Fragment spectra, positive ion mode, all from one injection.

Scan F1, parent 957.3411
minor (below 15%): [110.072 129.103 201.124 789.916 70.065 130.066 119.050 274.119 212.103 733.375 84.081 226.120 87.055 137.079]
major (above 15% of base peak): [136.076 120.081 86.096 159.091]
Small ions: 130.066 C9H8N+, 120.081 C8H10N+, 87.055 C3H7N2O+, 86.096 C5H12N+, 84.081 C5H10N+, 70.065 C4H8N+. Retention 297 s.

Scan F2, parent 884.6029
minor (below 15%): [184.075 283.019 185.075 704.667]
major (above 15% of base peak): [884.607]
Tentatively CCCCCCCCC=CCC=CCC=CCCCC(=O)OCC(COP(=O)([O-])OCC[N+](C)(C)C)OC(=O)CCCCCCC1C(O)CC(O)C1C=CC(O)CCCCC or a related isomer (C48H86NO11P, [M+H]+). Retention 567 s.

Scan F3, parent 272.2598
minor (below 15%): [272.261 [C16H34NO2+ (precursor)] 255.254 256.266 88.078 102.091 [C5H12NO+ loss of C11H22O] 86.062 131.001]
major (above 15% of base peak): [254.249 [C16H32NO+ loss of H2O] 100.076 [C5H10NO+ loss of C11H24O]]
Ion C16H34NO2+, likely [M+H]+ of C16H33NO2; structure open. Retention 324 s.
Candidates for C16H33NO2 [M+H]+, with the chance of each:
- 0.11 CCCCCCCCCCCCN1CCOC(O)C1 (in silico)
- 0.89 something else

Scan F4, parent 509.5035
minor (below 15%): [310.313 [C20H40NO+ loss of C12H25NO] 271.275 [C16H35N2O+] 226.216 [C14H28NO+] 299.307 [C18H39N2O+] 184.890 311.316 507.332 272.279 80.949 327.339 284.285 227.221]
major (above 15% of base peak): [254.249 [C16H32NO+] 282.282 [C18H36NO+] 281.298 255.252 283.284 253.264 [C16H33N2+]]
Tentatively N-[2-(tetradecanoylamino)ethyl]hexadecanamide, CCCCCCCCCCCCCCCC(=O)NCCNC(=O)CCCCCCCCCCCCC or a related isomer (C32H64N2O2, [M+H]+). Retention 636 s.
Candidates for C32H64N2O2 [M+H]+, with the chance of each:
- 0.50 N-[2-(tetradecanoylamino)ethyl]hexadecanamide, CCCCCCCCCCCCCCCC(=O)NCCNC(=O)CCCCCCCCCCCCC
- 0.50 something else

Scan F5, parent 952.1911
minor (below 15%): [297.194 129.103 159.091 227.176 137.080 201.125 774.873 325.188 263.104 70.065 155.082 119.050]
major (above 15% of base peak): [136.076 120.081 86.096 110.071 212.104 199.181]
Small ions: 129.103 C6H13N2O+, 120.081 C8H10N+, 86.096 C5H12N+, 70.065 C4H8N+. Retention 294 s.

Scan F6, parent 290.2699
minor (below 15%): [118.086 122.080 243.251 272.261 228.234 [C14H30NO+ loss of C2H6O2] 110.074]
major (above 15% of base peak): [242.250 [C15H32NO+ loss of CH4O2] 290.270 [C16H36NO3+ (precursor)] 88.077 [C4H10NO+]]
Ion C16H36NO3+, likely [M+H]+ of C16H35NO3; structure open. Retention 321 s.
Candidates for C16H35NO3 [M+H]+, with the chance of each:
- 0.46 N,N-bis(2-hydroxyethyl)dodecan-1-amine oxide, CCCCCCCCCCCC[N+]([O-])(CCO)CCO
- 0.54 something else

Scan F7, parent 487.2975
minor (below 15%): [320.117 264.052 432.242 264.275 393.184]
major (above 15% of base peak): [375.173 [C21H28O4P+ loss of C8H16] 319.111 [C17H20O4P+ loss of C12H24] 263.048 [C13H12O4P+] 376.177 431.234 [C25H36O4P+ loss of C4H8]]
[M+H]+ of C29H43O4P; best candidate, uncertain: CC(C)(C)c1cc2c(c(C(C)(C)C)c1)OP(=O)(O)Oc1c(cc(C(C)(C)C)cc1C(C)(C)C)C2. Retention 461 s.
Candidates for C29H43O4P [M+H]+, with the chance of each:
- 0.53 CC(C)(C)c1cc2c(c(C(C)(C)C)c1)OP(=O)(O)Oc1c(cc(C(C)(C)C)cc1C(C)(C)C)C2
- 0.04 CC(C)(C)c1ccc2c(C(C)(C)C)c1Cc1c(C(C)(C)C)ccc(c1C(C)(C)C)OP(=O)(O)O2
- 0.04 COP1(=O)Oc2c(cc(C(C)(C)C)cc2C(C)(C)C)-c2cc(C(C)(C)C)cc(C(C)(C)C)c2O1
- 0.04 CC(C)(C)c1cc2c(c(C(C)(C)C)c1)Cc1c(cc(C(C)(C)C)cc1C(C)(C)C)OP(=O)(O)O2
- 0.35 something else

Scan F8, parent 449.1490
minor (below 15%): [163.016 [C5H8O4P+] 175.017 83.047 89.060 [C4H9O2+] 141.070 [C11H9+] 260.986 355.049]
major (above 15% of base peak): [337.023 [C11H15O8P2+ loss of C8H16] 393.086 [C15H23O8P2+ loss of C4H8] 338.031 [C11H16O8P2+•] 394.090]
[M+H]+ of C19H30O8P2; best candidate, uncertain: CC(C)(C)c1ccc(OP2(=O)OCC3(COP(=O)(O)OC3)CO2)c(C(C)(C)C)c1. Retention 317 s.
Candidates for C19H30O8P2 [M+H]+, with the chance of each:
- 0.54 CC(C)(C)c1ccc(OP2(=O)OCC3(COP(=O)(O)OC3)CO2)c(C(C)(C)C)c1
- 0.46 something else

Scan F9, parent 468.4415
minor (below 15%): [312.301 328.323 [C20H42NO2+ loss of C9H16O] 164.928 329.317 123.118 [C9H15+] 394.378]
major (above 15% of base peak): [368.352 [C23H46NO2+ loss of C6H12O] 311.295 [C20H39O2+ loss of C9H19NO] 468.441 [C29H58NO3+ (precursor)] 369.356 102.091 [C5H12NO+]]
Tentatively CCCCCCCCCCCCCCCCCC(=O)OCCN1C(C)(C)CC(O)CC1(C)C or a related isomer (C29H57NO3, [M+H]+). Retention 455 s.
Candidates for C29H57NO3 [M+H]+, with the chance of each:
- 0.63 CCCCCCCCCCCCCCCCCC(=O)OCCN1C(C)(C)CC(O)CC1(C)C
- 0.37 something else

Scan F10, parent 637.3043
minor (below 15%): [583.243 394.091 295.116 338.015 147.114 634.451]
major (above 15% of base peak): [581.244 [C29H43O8P2+ loss of C4H8] 525.183 [C25H35O8P2+ loss of C8H16] 337.025 [C11H15O8P2+] 393.087 [C15H23O8P2+] 582.246 637.308 [C33H51O8P2+ (precursor)] 526.183]
Best ion formula, uncertain: C33H51O8P2+. Retention 493 s.
Candidates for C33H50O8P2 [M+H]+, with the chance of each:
- 0.47 CC(C)(C)c1ccc(OP2(=O)OCC3(CO2)COP(=O)(Oc2ccc(C(C)(C)C)cc2C(C)(C)C)OC3)c(C(C)(C)C)c1
- 0.53 something else

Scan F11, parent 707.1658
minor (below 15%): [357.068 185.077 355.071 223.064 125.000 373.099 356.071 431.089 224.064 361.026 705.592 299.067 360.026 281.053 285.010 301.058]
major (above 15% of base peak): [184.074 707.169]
Likely siloxane background ion. A better scan would help confirm this. Retention 563 s.

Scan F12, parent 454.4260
minor (below 15%): [409.424 167.126 121.101 [C9H13+] 185.137 437.416 139.130 85.101 [C6H13+] 93.070 [C7H9+] 184.888 97.102]
major (above 15% of base peak): [270.317 [C18H40N+ loss of C10H16O3] 166.124 [C10H16NO+] 138.128 [C9H16N+] 184.134 [C10H18NO2+] 408.422 [C27H54NO+ loss of CH2O2] 436.414 [C28H54NO2+ loss of H2O] 268.301 [C18H38N+ loss of C10H18O3] 271.321]
Tentatively 10-(octadecylamino)-10-oxodecanoic acid, CCCCCCCCCCCCCCCCCCNC(=O)CCCCCCCCC(=O)O or a related isomer (C28H55NO3, [M+H]+). Retention 549 s.
Candidates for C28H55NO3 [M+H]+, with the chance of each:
- 0.69 10-(octadecylamino)-10-oxodecanoic acid, CCCCCCCCCCCCCCCCCCNC(=O)CCCCCCCCC(=O)O
- 0.31 something else

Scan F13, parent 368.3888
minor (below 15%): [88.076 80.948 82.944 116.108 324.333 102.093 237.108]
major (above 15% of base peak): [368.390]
Best ion formula, uncertain: C24H50NO+. A better scan would help confirm this. Retention 624 s.

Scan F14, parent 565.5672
minor (below 15%): [565.567 [C36H73N2O2+ (precursor)] 300.311 328.341 312.315 284.284 184.889 547.558]
major (above 15% of base peak): [282.280 [C18H36NO+] 310.312 [C20H40NO+] 299.307 [C18H39N2O+] 327.338 [C20H43N2O+] 311.316 309.327 [C20H41N2+] 283.283 281.297 [C18H37N2+]]
[M+H]+ of C36H72N2O2; probably N-[2-(hexadecanoylamino)ethyl]octadecanamide, CCCCCCCCCCCCCCCCCC(=O)NCCNC(=O)CCCCCCCCCCCCCCC or a near isomer. Retention 583 s.
Candidates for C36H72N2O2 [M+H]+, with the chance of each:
- 0.73 N-[2-(hexadecanoylamino)ethyl]octadecanamide, CCCCCCCCCCCCCCCCCC(=O)NCCNC(=O)CCCCCCCCCCCCCCC
- 0.27 something else

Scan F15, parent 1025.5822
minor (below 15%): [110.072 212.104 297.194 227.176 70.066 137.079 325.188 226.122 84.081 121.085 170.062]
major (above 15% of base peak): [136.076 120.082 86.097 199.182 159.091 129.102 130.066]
Small ions: 159.091 C10H11N2+, 130.066 C9H8N+, 120.082 C8H10N+, 86.097 C5H12N+, 84.081 C5H10N+, 70.066 C4H8N+. Retention 297 s.

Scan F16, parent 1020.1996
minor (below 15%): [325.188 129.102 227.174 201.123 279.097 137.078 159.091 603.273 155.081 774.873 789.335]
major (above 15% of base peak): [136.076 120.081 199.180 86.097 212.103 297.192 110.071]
Small ions: 120.081 C8H10N+, 110.071 C5H8N3+, 86.097 C5H12N+. Retention 291 s.

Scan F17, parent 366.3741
major (above 15% of base peak): [135.117 [C10H15+] 83.086 [C6H11+] 366.373 [C24H48NO+ (precursor)] 97.102 [C7H13+] 95.086 [C7H11+] 109.102 [C8H13+] 114.092 [C6H12NO+] 100.076 [C5H10NO+] 121.102 [C9H13+] 107.086 [C8H11+] 97.065 [C6H9O+] 149.134 [C11H17+] 331.336 [C24H43+ loss of H2O + NH3] 349.347 [C24H45O+ loss of NH3] 111.082 111.117 [C8H15+] 163.149 [C12H19+] 142.123 [C8H16NO+]]
A weak lead: FA 24:1 amide, C24H47NO, [M+H]+. Retention 586 s.

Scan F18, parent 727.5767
minor (below 15%): [588.545 583.508 585.520 670.505 335.259 86.097 [C5H12N+] 338.278 546.511]
major (above 15% of base peak): [668.503 [C36H72NNaO6P+ loss of C3H9N] 544.504 727.572 [C39H81N2NaO6P+ (precursor)] 669.505 146.982 [C2H5NaO4P+] 587.539 363.292 337.272 184.072 545.511]
Ion C39H81N2NaO6P+, likely [M+Na]+ of C39H81N2O6P; structure open. A better scan would help confirm this. Retention 547 s.

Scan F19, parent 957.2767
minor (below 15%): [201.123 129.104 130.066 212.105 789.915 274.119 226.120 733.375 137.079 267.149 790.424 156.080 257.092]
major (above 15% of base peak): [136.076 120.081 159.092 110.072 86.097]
Small ions: 159.092 C10H11N2+, 136.076 C8H10NO+, 130.066 C9H8N+, 129.104 C6H13N2O+, 120.081 C8H10N+, 86.097 C5H12N+. Retention 299 s.

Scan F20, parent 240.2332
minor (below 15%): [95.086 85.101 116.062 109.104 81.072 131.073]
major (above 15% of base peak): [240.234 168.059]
Best ion formula, uncertain: C15H30NO+. Retention 318 s.

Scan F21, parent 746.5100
minor (below 15%): [339.288 [C19H40NaO3+] 605.492 [C39H66NaO3+ loss of C2H8NO4P] 120.967 463.223 [C23H37NaO6P+] 279.269 601.522 109.102 [C8H13+] 308.296 [C20H38NO+]]
major (above 15% of base peak): [184.075 603.534 746.507 [C41H74NNaO7P+ (precursor)] 602.525 703.467 [C39H69NaO7P+ loss of C2H5N] 164.008 [C2H8NNaO4P+] 604.535 704.467 [C38H68NNaO7P+ loss of C3H6] 310.312 [C20H40NO+] 606.495]
Best ion formula, uncertain: C41H74NNaO7P+. Retention 585 s.

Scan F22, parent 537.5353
minor (below 15%): [300.310 537.535 [C34H69N2O2+ (precursor)] 284.285 310.310]
major (above 15% of base peak): [282.280 [C18H36NO+] 299.306 [C18H39N2O+] 283.284 281.296 [C18H37N2+]]
Tentatively N-[2-(hexadecanoylamino)ethyl]hexadecanamide, CCCCCCCCCCCCCCCC(=O)NCCNC(=O)CCCCCCCCCCCCCCC or a related isomer (C34H68N2O2, [M+H]+). Retention 686 s.
Candidates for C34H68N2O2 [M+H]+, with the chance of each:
- 0.68 N-[2-(hexadecanoylamino)ethyl]hexadecanamide, CCCCCCCCCCCCCCCC(=O)NCCNC(=O)CCCCCCCCCCCCCCC
- 0.32 something else

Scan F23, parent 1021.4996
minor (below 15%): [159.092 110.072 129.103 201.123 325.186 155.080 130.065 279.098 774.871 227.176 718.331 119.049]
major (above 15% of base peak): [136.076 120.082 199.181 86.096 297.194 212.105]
Small ions: 159.092 C10H11N2+, 130.065 C9H8N+, 129.103 C6H13N2O+, 120.082 C8H10N+, 86.096 C5H12N+. Retention 294 s.

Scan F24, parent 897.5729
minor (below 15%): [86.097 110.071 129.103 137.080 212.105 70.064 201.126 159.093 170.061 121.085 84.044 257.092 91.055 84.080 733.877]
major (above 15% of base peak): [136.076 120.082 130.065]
Small ions: 130.065 C9H8N+, 129.103 C6H13N2O+, 120.082 C8H10N+, 110.071 C5H8N3+, 91.055 C7H7+, 86.097 C5H12N+, 84.080 C5H10N+, 84.044 C4H6NO+, 70.064 C4H8N+. Retention 315 s.

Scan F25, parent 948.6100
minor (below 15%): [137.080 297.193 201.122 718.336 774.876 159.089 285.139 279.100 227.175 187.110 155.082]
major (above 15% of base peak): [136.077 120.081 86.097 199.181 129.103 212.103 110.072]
Small ions: 136.077 C8H10NO+, 129.103 C6H13N2O+, 120.081 C8H10N+, 86.097 C5H12N+. Retention 297 s.

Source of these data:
Species: Homo sapiens
Acquired on: maXis
Preparation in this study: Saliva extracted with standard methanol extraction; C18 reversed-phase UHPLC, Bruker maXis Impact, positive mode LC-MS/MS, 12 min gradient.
Sample metadata: extract: methanol; material: saliva; method: Vials; time: time point 6
Project: SEED - Saliva Metabolomics
